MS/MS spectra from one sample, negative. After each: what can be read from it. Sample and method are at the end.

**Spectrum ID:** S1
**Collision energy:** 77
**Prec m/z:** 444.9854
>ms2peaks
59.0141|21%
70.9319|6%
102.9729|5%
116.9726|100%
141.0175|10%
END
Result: Likely inorganic or metal-containing ion. A better scan would help confirm this. RT 9.0 min.

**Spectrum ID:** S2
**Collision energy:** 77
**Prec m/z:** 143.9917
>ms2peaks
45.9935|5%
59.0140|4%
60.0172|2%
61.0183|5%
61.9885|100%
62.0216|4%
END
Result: Probably not a sample metabolite as such: salt cluster ion, C2H3NO5Na-. RT 9.0 min.

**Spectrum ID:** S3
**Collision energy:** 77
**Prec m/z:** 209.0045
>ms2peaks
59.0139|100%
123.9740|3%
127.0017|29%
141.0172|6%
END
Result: Probably not a sample metabolite as such: salt cluster ion, C5H7O6Na2-. RT 9.0 min.

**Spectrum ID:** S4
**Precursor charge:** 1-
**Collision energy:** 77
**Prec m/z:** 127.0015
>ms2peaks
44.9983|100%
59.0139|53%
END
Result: Probably not a sample metabolite as such: salt cluster ion, C3H4O4Na-. RT 8.9 min.

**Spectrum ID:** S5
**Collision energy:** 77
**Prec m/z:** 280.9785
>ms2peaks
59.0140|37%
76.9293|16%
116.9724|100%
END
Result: Probably not a sample metabolite as such: salt cluster ion, C6H9O6ClNa3-. RT 9.0 min.

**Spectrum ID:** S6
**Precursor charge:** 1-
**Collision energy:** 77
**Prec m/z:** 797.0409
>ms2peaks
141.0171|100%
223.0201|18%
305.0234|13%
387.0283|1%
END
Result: Probably not a sample metabolite as such: salt cluster ion, C20H30O20Na9-. RT 9.0 min.

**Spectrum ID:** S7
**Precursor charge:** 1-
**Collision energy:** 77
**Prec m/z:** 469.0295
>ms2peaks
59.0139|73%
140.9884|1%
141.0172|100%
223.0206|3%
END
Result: Probably not a sample metabolite as such: salt cluster ion, C12H18O12Na5-. RT 9.0 min.

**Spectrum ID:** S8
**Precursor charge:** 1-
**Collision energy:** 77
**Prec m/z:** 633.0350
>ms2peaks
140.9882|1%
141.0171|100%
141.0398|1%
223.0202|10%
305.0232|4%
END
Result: Probably not a sample metabolite as such: salt cluster ion, C16H24O16Na7-. RT 9.0 min.

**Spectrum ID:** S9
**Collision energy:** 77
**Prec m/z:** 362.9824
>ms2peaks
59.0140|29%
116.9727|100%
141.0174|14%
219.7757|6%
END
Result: Probably not a sample metabolite as such: salt cluster ion, C8H12O8ClNa4-. RT 9.0 min.

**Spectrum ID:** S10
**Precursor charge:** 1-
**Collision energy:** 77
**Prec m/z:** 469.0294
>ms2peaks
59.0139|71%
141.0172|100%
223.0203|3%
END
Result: Probably not a sample metabolite as such: salt cluster ion, C12H18O12Na5-. RT 9.0 min.

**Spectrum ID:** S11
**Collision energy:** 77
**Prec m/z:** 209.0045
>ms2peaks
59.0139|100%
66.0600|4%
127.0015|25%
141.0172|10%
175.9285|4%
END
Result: Probably not a sample metabolite as such: salt cluster ion, C5H7O6Na2-. RT 9.0 min.

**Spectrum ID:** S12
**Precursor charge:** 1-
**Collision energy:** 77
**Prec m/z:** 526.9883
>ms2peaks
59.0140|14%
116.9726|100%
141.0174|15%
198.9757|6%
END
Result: Likely inorganic or metal-containing ion. RT 9.0 min.

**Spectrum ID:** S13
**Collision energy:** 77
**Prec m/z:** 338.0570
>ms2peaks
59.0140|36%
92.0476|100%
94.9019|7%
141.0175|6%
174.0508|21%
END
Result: No confident match or formula. RT 9.0 min.

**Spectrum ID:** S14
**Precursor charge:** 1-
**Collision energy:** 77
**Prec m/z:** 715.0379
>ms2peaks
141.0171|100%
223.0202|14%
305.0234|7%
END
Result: Probably not a sample metabolite as such: salt cluster ion, C18H27O18Na8-. RT 9.0 min.

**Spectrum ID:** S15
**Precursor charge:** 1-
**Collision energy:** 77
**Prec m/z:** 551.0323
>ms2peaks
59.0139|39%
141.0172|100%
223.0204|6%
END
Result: Probably not a sample metabolite as such: salt cluster ion, C14H21O14Na6-. RT 9.0 min.

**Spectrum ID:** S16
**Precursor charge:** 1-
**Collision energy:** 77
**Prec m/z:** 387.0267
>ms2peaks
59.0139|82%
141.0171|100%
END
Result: Probably not a sample metabolite as such: salt cluster ion, C10H15O10Na4-. RT 9.0 min.

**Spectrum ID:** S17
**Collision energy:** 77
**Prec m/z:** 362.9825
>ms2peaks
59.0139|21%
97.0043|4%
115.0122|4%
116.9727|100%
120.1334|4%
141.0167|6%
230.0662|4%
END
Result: Probably not a sample metabolite as such: salt cluster ion, C8H12O8ClNa4-. RT 9.0 min.

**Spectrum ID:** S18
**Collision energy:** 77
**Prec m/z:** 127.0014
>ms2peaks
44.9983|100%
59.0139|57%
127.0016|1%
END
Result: Probably not a sample metabolite as such: salt cluster ion, C3H4O4Na-. RT 9.0 min.

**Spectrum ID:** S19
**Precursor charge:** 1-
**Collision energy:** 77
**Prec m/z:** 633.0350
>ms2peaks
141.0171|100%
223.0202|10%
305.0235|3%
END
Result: Probably not a sample metabolite as such: salt cluster ion, C16H24O16Na7-. RT 9.0 min.

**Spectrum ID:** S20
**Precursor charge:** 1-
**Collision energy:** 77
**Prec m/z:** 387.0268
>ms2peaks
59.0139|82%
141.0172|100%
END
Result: Probably not a sample metabolite as such: salt cluster ion, C10H15O10Na4-. RT 9.0 min.

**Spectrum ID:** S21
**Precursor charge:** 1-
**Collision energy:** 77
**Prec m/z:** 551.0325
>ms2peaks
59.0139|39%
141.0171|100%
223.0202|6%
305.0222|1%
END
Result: Probably not a sample metabolite as such: salt cluster ion, C14H21O14Na6-. RT 9.0 min.

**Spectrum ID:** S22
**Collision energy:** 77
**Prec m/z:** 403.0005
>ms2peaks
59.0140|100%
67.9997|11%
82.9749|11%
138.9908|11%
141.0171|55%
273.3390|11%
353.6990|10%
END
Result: Probably not a sample metabolite as such: salt cluster ion, C10H15O10Na3K-. A better scan would help confirm this. RT 9.0 min.

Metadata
Source: Escherichia coli
Acquired on: Thermo Orbitrap Exploris 240
Time: 0 h
Dose: 4x MIC
Strain: clinical isolate
Material: bacterial cell pellet
Data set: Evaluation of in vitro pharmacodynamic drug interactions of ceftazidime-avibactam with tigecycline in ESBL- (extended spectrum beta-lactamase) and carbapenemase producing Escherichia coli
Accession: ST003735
